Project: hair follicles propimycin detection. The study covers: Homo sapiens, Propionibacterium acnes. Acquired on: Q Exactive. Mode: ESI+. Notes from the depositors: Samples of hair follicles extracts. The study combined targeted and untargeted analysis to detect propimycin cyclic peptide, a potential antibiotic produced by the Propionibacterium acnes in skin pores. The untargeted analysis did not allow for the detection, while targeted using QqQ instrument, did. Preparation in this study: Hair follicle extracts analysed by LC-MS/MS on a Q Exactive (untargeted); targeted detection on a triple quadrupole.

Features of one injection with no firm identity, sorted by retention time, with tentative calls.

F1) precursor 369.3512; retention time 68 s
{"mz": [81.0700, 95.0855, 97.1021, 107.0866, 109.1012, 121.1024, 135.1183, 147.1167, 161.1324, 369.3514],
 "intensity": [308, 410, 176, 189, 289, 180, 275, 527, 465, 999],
 "ion": ["C6H9+", "C7H11+", "C7H13+", "", "C8H13+", "", "", "C11H15+", "C12H17+", "precursor"]}
Result: Ion formula C27H45+; adduct and structure open. A better scan would help confirm this.

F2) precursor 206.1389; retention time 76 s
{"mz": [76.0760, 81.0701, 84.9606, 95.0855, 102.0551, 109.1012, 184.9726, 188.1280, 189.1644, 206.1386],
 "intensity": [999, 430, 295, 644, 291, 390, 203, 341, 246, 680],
 "ion": ["C3H10NO+", "C6H9+", "", "C7H11+", "C4H8NO2+", "C8H13+ (CH7NO4 lost)", "", "C9H18NO3+ (H2O lost)", "", "precursor"]}
Result: Tentatively Dexpanthenol, CC(C)(CO)C(O)C(=O)NCCCO (C9H19NO4, [M+H]+).
Possible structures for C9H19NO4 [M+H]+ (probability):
Dexpanthenol, CC(C)(CO)C(O)C(=O)NCCCO: 58%
2,4-dihydroxy-N-(3-hydroxypropyl)-2,3-dimethylbutanamide, CC(CO)C(C)(O)C(=O)NCCCO: 4%
not listed: 38%

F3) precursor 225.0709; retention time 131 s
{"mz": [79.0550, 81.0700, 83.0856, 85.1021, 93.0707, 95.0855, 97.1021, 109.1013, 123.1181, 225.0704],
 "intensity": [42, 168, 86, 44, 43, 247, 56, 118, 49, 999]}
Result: Fragments with one fitting formula: 109.1013 C8H13+, 95.0855 C7H11+, 93.0707 C7H9+, 83.0856 C6H11+, 81.0700 C6H9+, 79.0550 C6H7+. Tentative formulas, best first: C8H18O3PS+ 0.21. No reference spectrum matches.
